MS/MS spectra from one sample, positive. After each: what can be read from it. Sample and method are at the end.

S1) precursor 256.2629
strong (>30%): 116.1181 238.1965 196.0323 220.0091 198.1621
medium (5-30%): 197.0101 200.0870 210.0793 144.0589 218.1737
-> Tentative composition C16H34NO+. Observed at 622 s.

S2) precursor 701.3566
strong (>30%): 401.2089 [C20H34O6P+] 245.0939 [C11H18O4P+]
medium (5-30%): 241.0626 [C11H14O4P+] 189.0312 [C7H10O4P+] 227.0681 [C7H16O6P+] 575.3503 [C33H52O6P+]
weak (<5%): 363.1723 [C20H28O4P+] 127.0155 301.1566 345.1463
-> Tentative composition C35H59O10P2+. Observed at 541 s.

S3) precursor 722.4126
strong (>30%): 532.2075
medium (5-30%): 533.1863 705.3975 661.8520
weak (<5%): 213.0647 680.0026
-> Tentative composition C42H57N3NaO6+. This scan alone may not settle the call. Observed at 654 s.

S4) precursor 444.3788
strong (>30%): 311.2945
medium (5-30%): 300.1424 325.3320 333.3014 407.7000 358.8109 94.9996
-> Reads as siloxane background ion. This scan alone may not settle the call. Observed at 617 s.

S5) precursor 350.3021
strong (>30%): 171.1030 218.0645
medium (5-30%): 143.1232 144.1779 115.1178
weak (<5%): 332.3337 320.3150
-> The ion is C20H41NNaO2+. This ion alone may not settle the call. Observed at 651 s.

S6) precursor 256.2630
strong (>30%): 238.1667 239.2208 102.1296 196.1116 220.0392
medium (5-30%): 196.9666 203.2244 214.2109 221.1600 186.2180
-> Tentative composition C16H34NO+. Some main peaks are unassigned, so the spectrum may be mixed. Observed at 645 s.

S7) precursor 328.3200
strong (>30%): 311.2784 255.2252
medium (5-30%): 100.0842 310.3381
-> The ion is C20H42NO2+. Some main peaks are unassigned, so the spectrum may be mixed. Observed at 657 s.

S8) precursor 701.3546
strong (>30%): 401.2086 [C20H34O6P+] 227.0679 [C7H16O6P+] 575.3498 [C33H52O6P+] 363.1719 [C20H28O4P+] 127.0154 [C2H8O4P+] 245.0937 [C11H18O4P+]
medium (5-30%): 241.0624 [C11H14O4P+] 197.0574 [C6H14O5P+] 189.0311 [C7H10O4P+] 307.1093 [C16H20O4P+]
-> Tentative composition C35H59O10P2+. Observed at 533 s.

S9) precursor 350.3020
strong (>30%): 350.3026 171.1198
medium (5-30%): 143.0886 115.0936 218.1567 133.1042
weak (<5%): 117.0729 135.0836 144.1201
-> The ion is C20H41NNaO2+. This ion alone may not settle the call. Some main peaks are unassigned, so the spectrum may be mixed. Observed at 659 s.

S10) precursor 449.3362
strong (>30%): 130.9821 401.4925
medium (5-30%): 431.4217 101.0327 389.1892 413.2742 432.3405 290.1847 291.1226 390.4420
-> Tentative composition C26H45N2O4+. This scan alone may not settle the call. Some main peaks are unassigned, so the spectrum may be mixed. Observed at 673 s.

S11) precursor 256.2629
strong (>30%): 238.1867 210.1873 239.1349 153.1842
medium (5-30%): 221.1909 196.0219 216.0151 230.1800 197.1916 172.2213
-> Tentative composition C16H34NO+. Observed at 592 s.

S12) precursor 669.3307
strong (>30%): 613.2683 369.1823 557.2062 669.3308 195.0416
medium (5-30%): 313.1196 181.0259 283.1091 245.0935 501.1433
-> Losses from the precursor: C4H8 to 613.2683. Formula candidates: C34H55O9P2+ 0.09. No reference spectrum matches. Observed at 541 s.

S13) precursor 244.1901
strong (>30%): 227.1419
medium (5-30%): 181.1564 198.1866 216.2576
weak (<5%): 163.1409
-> The ion is C13H26NO3+. This scan alone may not settle the call. Some main peaks are unassigned, so the spectrum may be mixed. Observed at 620 s.

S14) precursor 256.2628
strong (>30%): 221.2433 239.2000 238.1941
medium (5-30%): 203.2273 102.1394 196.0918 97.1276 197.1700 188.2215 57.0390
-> Tentative composition C16H34NO+. Some main peaks are unassigned, so the spectrum may be mixed. Observed at 602 s.

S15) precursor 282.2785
strong (>30%): 282.2791 [precursor] 247.2421 [C18H31+ (loss of H2O + NH3)] 265.2525 [C18H33O+ (loss of NH3)]
medium (5-30%): 97.1009 [C7H13+] 135.1169 [C10H15+] 149.1325 [C11H17+] 114.0912 [C6H12NO+] 111.1167 [C8H15+] 128.1070 [C7H14NO+] 95.0853 [C7H11+]
-> Tentatively the lipid FA 18:1 amide (C18H35NO, [M+H]+). Observed at 570 s.

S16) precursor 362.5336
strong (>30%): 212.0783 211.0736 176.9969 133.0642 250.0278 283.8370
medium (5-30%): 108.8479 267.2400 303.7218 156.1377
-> Small ions: 156.1377 C9H18NO+, 133.0642 C9H9O+. No formula scored well. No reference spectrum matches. Observed at 641 s.

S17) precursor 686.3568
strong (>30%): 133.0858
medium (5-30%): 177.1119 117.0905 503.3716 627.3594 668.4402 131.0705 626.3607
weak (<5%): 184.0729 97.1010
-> Small ions: 133.0858 C6H13O3+, 131.0705 C6H11O3+, 117.0905 C6H13O2+. Often a marker: 133.0858 (polyethylene glycol unit); isomers are possible. Formula candidates: C43H48N3O5+ 0.13. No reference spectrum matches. Observed at 546 s.

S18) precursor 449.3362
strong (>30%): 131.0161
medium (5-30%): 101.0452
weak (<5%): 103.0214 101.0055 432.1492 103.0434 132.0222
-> Tentative composition C26H45N2O4+. This scan alone may not settle the call. Some main peaks are unassigned, so the spectrum may be mixed. Observed at 672 s.

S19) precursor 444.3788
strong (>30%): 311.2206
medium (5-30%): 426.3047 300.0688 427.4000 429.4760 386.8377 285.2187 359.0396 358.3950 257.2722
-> Reads as siloxane background ion. This scan alone may not settle the call. Observed at 618 s.

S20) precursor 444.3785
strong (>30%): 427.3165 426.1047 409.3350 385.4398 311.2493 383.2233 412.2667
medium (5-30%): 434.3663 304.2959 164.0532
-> Tentative composition C24H50N3O4+. This scan alone may not settle the call. Some main peaks are unassigned, so the spectrum may be mixed. Observed at 592 s.

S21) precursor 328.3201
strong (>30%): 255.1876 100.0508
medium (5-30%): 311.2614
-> The ion is C20H42NO2+. Some main peaks are unassigned, so the spectrum may be mixed. Observed at 665 s.

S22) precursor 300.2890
strong (>30%): 300.2892 [precursor] 283.2631 [C18H35O2+ (loss of NH3)]
medium (5-30%): 282.2790 [C18H36NO+ (loss of H2O)] 239.2368 [C16H31O+ (loss of C2H7NO)]
weak (<5%): 95.0852 [C7H11+] 109.1010 [C8H13+] 123.1167 97.1008 137.1328
-> Likely Palmitoylethanolamide, CCCCCCCCCCCCCCCC(=O)NCCO or a close isomer (C18H37NO2, [M+H]+). Likely class: Organonitrogen compounds. Observed at 538 s.
Chance of each structure for C18H37NO2 [M+H]+: 0.74 Palmitoylethanolamide, CCCCCCCCCCCCCCCC(=O)NCCO; 0.04 2-aminoethyl hexadecanoate, CCCCCCCCCCCCCCCC(=O)OCCN; 0.22 none of these

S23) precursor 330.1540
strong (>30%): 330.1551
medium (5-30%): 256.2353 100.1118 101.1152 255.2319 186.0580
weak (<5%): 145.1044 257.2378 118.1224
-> Small ions: 118.1224 C6H16NO+, 100.1118 C6H14N+. No formula scored well. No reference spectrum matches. Observed at 663 s.

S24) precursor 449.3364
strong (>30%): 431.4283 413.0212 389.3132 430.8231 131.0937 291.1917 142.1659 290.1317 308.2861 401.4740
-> The ion is C26H45N2O4+. This scan alone may not settle the call. Some main peaks are unassigned, so the spectrum may be mixed. Observed at 682 s.

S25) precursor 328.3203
strong (>30%): 328.3209 [precursor] 311.2943 [C20H39O2+ (loss of NH3)]
medium (5-30%): 310.3104 [C20H40NO+ (loss of H2O)] 95.0852 [C7H11+] 109.1011 [C8H13+] 267.2679 [C18H35O+ (loss of C2H7NO)] 97.1009 [C7H13+] 123.1168 [C9H15+]
weak (<5%): 111.1168 137.1326
-> Likely NAE 18:0, CCCCCCCCCCCCCCCCCC(=O)NCCO or a close isomer (C20H41NO2, [M+H]+). Likely class: Organonitrogen compounds. Observed at 648 s.
Chance of each structure for C20H41NO2 [M+H]+: 0.70 NAE 18:0, CCCCCCCCCCCCCCCCCC(=O)NCCO; 0.30 none of these

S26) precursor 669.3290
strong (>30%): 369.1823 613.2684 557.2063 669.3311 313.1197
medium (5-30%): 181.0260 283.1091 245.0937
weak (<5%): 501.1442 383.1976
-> Losses from the precursor: C4H8 to 613.2684. Formula candidates: C34H55O9P2+ 0.11. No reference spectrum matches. Observed at 532 s.

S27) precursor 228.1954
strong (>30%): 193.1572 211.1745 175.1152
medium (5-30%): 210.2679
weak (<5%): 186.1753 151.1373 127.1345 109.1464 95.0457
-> Tentative composition C13H26NO2+. Some main peaks are unassigned, so the spectrum may be mixed. Observed at 629 s.

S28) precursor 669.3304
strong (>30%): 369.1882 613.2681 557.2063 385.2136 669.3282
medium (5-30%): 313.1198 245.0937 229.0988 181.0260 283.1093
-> Losses from the precursor: C4H8 to 613.2681. Formula candidates: C34H55O9P2+ 0.23. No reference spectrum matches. Observed at 550 s.

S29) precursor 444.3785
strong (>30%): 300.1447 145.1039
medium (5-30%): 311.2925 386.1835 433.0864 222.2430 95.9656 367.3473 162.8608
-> Tentative composition C24H50N3O4+. This scan alone may not settle the call. Observed at 582 s.

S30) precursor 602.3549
strong (>30%): 602.3555 [precursor]
medium (5-30%): 166.0222 [C4H5N3NaO3+] 384.1891 [C19H27N3NaO4+] 219.1742 [C15H23O+]
weak (<5%): 241.1559 [C15H22NaO+] 133.0860
-> Likely Cn1c(=O)n(Cc2cc(C(C)(C)C)c(O)c(C(C)(C)C)c2)c(=O)n(Cc2cc(C(C)(C)C)c(O)c(C(C)(C)C)c2)c1=O (C34H49N3O5, [M+Na]+). Likely class: Benzene and substituted derivatives. Observed at 559 s.
Chance of each structure for C34H49N3O5 [M+Na]+: 0.77 Cn1c(=O)n(Cc2cc(C(C)(C)C)c(O)c(C(C)(C)C)c2)c(=O)n(Cc2cc(C(C)(C)C)c(O)c(C(C)(C)C)c2)c1=O; 0.23 none of these

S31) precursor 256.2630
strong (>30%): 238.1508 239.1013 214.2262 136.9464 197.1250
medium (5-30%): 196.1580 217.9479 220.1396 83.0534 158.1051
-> Tentative composition C16H34NO+. Some main peaks are unassigned, so the spectrum may be mixed. Observed at 631 s.

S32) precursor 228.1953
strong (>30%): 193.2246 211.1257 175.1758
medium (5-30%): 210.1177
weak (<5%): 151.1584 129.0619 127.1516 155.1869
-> The ion is C13H26NO2+. Some main peaks are unassigned, so the spectrum may be mixed. Observed at 596 s.

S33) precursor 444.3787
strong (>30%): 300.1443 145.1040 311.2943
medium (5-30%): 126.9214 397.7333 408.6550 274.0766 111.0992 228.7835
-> Reads as siloxane background ion. This scan alone may not settle the call. Observed at 628 s.

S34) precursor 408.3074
strong (>30%): 267.1758 266.1727 [C13H25NNaO3+] 248.1621 [C13H23NNaO2+] 249.1653 250.1783 [C13H25NNaO2+]
medium (5-30%): 268.1780 390.2975 [C22H41NNaO3+ (loss of H2O)] 164.1052 [C8H15NNaO+] 221.1740 [C11H25O4+] 178.1201 [C9H17NNaO+]
-> Tentative composition C22H43NNaO4+. This ion alone may not settle the call. Observed at 587 s.

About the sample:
Acquired on: LTQ Velos ETD
This injection: run type: pooled QC; method: lipidomics LC-MS/MS positive mode
Title: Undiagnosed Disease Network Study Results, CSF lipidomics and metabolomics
